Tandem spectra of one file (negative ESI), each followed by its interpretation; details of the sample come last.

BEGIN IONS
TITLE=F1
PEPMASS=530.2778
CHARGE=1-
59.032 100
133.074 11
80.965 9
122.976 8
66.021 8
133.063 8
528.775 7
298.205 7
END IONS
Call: Ion formula probably C26H44NO8S-. This scan alone may not settle the call. Much of the strong signal is not assigned to this ion. RT = 234 s Collision energy 30.

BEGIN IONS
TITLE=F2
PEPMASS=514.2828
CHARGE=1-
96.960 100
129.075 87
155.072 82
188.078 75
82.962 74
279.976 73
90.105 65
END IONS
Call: Ion formula probably C26H44NO7S-. This scan alone may not settle the call. Much of the strong signal is not assigned to this ion. RT = 236 s Collision energy 30.

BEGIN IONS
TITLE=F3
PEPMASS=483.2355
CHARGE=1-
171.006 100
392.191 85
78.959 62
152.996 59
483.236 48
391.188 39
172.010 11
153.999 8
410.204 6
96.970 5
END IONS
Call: C21H40O10P-; most likely C21H41O10P as [M-H]-. No structure assigned. Likely class: Glycerophospholipids. (p = 0.85). RT = 243 s Collision energy 30.
Peaks: 78.959: O3P-; 96.970: H2O4P-; 152.996: C3H6O5P-; 171.006: C3H8O6P-; 391.188: C18H32O7P-; 483.236: C21H40O10P- (precursor)

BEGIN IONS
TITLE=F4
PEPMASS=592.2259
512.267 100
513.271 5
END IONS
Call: C26H42NO10S2-; most likely C26H43NO10S2 as [M-H]-. No structure assigned. (p = 0.71). RT = 243 s Collision energy 30.
Peaks: 512.267: C26H42NO7S-
Possible structures for C26H43NO10S2 [M-H]- (probability): Taurocholenate sulfate, CC(C=CC(=O)NCCS(=O)(=O)O)C1CCC2C3C(O)CC4CC(OS(=O)(=O)O)CCC4(C)C3CC(O)C12C, p=19%; something else, p=81%

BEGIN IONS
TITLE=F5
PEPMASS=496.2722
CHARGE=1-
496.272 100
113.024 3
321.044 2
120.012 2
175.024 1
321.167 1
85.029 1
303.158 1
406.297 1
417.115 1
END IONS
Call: Ion formula probably C26H42NO6S-. Another ion of the same compound would help confirm this. (p = 0.54). RT = 246 s Collision energy 30.
Peaks: 85.029: C4H5O2-; 113.024: C5H5O3-; 120.012: C3H6NO2S-; 175.024: C6H7O6-; 496.272: C26H42NO6S- (precursor)

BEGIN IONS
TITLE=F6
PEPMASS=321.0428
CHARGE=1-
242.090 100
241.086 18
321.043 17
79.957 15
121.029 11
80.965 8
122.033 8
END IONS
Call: C15H13O6S-; most likely C15H14O6S as [M-H]-. No structure assigned. Much of the strong signal is not assigned to this ion. RT = 241 s Collision energy 30.

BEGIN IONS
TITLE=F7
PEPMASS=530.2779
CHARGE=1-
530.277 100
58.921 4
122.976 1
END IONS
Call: Ion formula probably C26H44NO8S-. RT = 244 s Collision energy 30.

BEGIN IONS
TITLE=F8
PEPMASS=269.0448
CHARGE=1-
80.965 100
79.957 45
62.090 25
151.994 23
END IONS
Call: Ion formula C15H9O5-; adduct and structure open. May be an in-source fragment. Much of the strong signal is not assigned to this ion. RT = 233 s Collision energy 30.

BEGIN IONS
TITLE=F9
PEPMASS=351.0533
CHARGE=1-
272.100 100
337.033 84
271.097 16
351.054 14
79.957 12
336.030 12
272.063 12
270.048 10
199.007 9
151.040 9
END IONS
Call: Ion formula C16H15O7S-; adduct and structure open. This scan alone may not settle the call. Much of the strong signal is not assigned to this ion. RT = 242 s Collision energy 30.

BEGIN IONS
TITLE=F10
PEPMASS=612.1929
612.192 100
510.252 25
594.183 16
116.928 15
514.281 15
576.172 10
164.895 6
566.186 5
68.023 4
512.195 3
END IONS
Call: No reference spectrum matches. No formula scored well. Neutral losses: H2O to 594.183, 2 H2O to 576.172. RT = 245 s Collision energy 30.

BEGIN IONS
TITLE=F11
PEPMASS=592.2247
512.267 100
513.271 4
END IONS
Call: C26H42NO10S2-; most likely C26H43NO10S2 as [M-H]-. No structure assigned. (p = 0.71). RT = 244 s Collision energy 30.
Peaks: 512.267: C26H42NO7S-
Possible structures for C26H43NO10S2 [M-H]- (probability): Taurocholenate sulfate, CC(C=CC(=O)NCCS(=O)(=O)O)C1CCC2C3C(O)CC4CC(OS(=O)(=O)O)CCC4(C)C3CC(O)C12C, p=19%; something else, p=81%

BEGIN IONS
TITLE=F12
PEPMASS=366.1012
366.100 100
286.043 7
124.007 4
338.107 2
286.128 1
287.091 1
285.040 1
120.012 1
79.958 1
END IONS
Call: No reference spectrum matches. Ranked ion formulas (unconfirmed): C17H18ClFN3O3- 0.29. Neutral losses: CO to 338.107. RT = 247 s Collision energy 30.

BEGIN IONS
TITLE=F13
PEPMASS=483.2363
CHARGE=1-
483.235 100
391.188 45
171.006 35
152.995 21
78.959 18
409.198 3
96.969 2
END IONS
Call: C21H40O10P-; most likely C21H41O10P as [M-H]-. No structure assigned. Likely class: Glycerophospholipids. (p = 0.80). RT = 244 s Collision energy 30.
Peaks: 78.959: O3P-; 96.969: H2O4P-; 152.995: C3H6O5P-; 171.006: C3H8O6P-; 391.188: C18H32O7P-; 483.235: C21H40O10P- (precursor)

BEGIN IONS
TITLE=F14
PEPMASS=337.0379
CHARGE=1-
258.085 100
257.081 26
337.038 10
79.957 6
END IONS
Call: C15H13O7S-; most likely C15H14O7S as [M-H]-. No structure assigned. Much of the strong signal is not assigned to this ion. RT = 244 s Collision energy 30.

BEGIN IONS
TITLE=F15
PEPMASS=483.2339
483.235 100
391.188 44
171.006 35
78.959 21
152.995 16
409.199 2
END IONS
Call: C21H40O10P-; most likely C21H41O10P as [M-H]-. No structure assigned. Likely class: Glycerophospholipids. (p = 0.80). RT = 238 s Collision energy 30.
Peaks: 78.959: O3P-; 152.995: C3H6O5P-; 171.006: C3H8O6P-; 391.188: C18H32O7P-; 409.199: C18H34O8P-; 483.235: C21H40O10P- (precursor)

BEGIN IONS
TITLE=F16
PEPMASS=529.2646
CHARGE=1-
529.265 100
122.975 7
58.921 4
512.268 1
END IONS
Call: Ion formula C26H41O11-; adduct and structure open. Another ion of the same compound would help confirm this. RT = 238 s Collision energy 30.

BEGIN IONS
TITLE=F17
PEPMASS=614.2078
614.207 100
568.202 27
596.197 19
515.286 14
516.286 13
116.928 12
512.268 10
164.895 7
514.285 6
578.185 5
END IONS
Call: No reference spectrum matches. No formula scored well. Neutral losses: H2O to 596.197, CH2O2 to 568.202. RT = 237 s Collision energy 30.

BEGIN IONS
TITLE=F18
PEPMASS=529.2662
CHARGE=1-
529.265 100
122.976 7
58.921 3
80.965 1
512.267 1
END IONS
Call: Ion formula probably C26H42NO8S-. What was isolated is the M+1 isotope of that ion. (p = 0.74). RT = 238 s Collision energy 30.

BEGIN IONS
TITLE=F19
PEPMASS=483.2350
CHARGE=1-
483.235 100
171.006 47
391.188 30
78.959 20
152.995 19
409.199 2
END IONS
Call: C21H40O10P-; most likely C21H41O10P as [M-H]-. No structure assigned. Likely class: Glycerophospholipids. (p = 0.80). RT = 239 s Collision energy 30.
Peaks: 78.959: O3P-; 152.995: C3H6O5P-; 171.006: C3H8O6P-; 391.188: C18H32O7P-; 409.199: C18H34O8P-; 483.235: C21H40O10P- (precursor)

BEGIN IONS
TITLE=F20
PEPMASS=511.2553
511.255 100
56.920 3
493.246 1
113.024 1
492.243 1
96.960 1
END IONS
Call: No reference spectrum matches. No formula scored well. Neutral losses: H2O to 493.246. Low-mass fragments fit 113.024 C5H5O3-. Commonly read as 113.024 (hexuronic acid or hexose fragment), though other structures fit. RT = 236 s Collision energy 30.

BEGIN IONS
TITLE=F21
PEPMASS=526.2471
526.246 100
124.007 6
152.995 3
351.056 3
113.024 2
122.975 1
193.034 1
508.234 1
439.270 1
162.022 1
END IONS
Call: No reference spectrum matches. No formula scored well. Low-mass fragments fit 113.024 C5H5O3-. Commonly read as 113.024 (hexuronic acid or hexose fragment), though other structures fit. RT = 236 s Collision energy 30.

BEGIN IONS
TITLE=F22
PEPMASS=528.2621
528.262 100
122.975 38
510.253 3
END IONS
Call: Ion formula probably C26H42NO8S-. This scan alone may not settle the call. (p = 0.82). RT = 242 s Collision energy 30.
Peaks: 122.975: C2H3O4S-; 510.253: C26H40NO7S-; 528.262: C26H42NO8S- (precursor)
Possible structures for C26H43NO8S [M-H]- (probability): CC(C=CC(=O)NCCS(=O)(=O)O)C1CCC2C3C(O)C(O)C4CC(O)CCC4(C)C3CC(O)C12C, p=19%; CC(CCC(=O)NCCS(=O)(=O)O)C1CCC2C3C(O)C(O)C4CC(=O)CCC4(C)C3CC(O)C12C, p=3%; something else, p=78%

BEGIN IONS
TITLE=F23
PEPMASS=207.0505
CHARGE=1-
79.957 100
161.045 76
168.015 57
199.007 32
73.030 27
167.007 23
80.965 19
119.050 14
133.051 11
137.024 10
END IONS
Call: Ion formula C7H11O7-; adduct and structure open. Much of the strong signal is not assigned to this ion. RT = 235 s Collision energy 30.

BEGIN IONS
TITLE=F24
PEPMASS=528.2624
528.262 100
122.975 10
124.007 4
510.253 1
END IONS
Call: Ion formula probably C26H42NO8S-. Likely class: Steroids and steroid derivatives. (p = 0.52). RT = 247 s Collision energy 30.
Peaks: 122.975: C2H3O4S-; 124.007: C2H6NO3S-; 510.253: C26H40NO7S-; 528.262: C26H42NO8S- (precursor)
Possible structures for C26H43NO8S [M-H]- (probability): CC(C=CC(=O)NCCS(=O)(=O)O)C1CCC2C3C(O)C(O)C4CC(O)CCC4(C)C3CC(O)C12C, p=30%; something else, p=70%

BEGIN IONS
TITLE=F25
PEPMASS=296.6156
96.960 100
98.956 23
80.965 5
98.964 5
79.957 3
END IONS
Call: Likely multiply charged ion. Another ion of the same compound would help confirm this. (p = 0.90). RT = 238 s Collision energy 30.

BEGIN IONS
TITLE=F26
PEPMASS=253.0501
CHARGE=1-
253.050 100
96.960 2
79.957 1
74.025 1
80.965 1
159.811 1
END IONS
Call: Ion formula probably C15H9O4-. This scan alone may not settle the call. RT = 235 s Collision energy 30.

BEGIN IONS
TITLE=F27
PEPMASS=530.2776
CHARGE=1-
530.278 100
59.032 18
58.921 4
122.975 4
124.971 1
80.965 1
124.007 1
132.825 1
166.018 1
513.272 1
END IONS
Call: Ion formula probably C26H44NO8S-. This scan alone may not settle the call. RT = 245 s Collision energy 30.

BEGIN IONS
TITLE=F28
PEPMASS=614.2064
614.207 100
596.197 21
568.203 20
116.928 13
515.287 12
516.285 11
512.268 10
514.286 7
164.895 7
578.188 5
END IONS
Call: Ion formula probably C26H41NNaO10S2-. Another ion of the same compound would help confirm this. RT = 238 s Collision energy 30.

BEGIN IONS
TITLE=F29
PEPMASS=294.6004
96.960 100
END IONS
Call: Likely inorganic or metal-containing ion. This scan alone may not settle the call. (p = 0.78). RT = 246 s Collision energy 30.

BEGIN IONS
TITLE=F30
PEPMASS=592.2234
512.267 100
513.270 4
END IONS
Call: C26H42NO10S2-; most likely C26H43NO10S2 as [M-H]-. No structure assigned. (p = 0.71). RT = 243 s Collision energy 30.
Peaks: 512.267: C26H42NO7S-
Possible structures for C26H43NO10S2 [M-H]- (probability): Taurocholenate sulfate, CC(C=CC(=O)NCCS(=O)(=O)O)C1CCC2C3C(O)CC4CC(OS(=O)(=O)O)CCC4(C)C3CC(O)C12C, p=19%; something else, p=81%

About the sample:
Source: Mus musculus
Mass spectrometer: Thermo Orbitrap Exploris 120
Sample metadata: dose: 12 mg/kg; treatment: sodium fluoride (gavage); time: 8 weeks; material: ileal contents; extract: 80% methanol-water; strain: C57BL/6J
Title: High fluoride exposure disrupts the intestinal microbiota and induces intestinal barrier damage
